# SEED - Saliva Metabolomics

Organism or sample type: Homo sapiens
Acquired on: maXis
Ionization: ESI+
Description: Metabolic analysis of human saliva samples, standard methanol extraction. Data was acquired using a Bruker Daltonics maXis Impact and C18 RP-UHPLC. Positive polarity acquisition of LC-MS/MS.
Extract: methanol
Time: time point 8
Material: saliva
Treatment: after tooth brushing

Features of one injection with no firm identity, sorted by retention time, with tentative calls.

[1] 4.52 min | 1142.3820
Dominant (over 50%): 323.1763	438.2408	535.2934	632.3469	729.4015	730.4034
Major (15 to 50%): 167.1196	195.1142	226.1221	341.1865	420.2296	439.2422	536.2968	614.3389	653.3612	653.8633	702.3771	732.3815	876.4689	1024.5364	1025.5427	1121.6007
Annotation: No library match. No confident formula.

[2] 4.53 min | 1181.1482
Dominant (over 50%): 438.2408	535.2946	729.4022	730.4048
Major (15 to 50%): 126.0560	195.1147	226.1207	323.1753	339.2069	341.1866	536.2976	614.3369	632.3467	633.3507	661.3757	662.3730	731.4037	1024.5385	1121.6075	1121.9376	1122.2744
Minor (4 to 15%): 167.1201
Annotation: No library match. No confident formula.

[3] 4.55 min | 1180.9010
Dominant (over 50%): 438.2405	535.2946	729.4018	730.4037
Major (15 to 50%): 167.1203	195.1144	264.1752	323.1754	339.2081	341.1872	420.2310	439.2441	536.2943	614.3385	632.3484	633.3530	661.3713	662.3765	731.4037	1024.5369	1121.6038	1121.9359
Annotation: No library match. No confident formula.
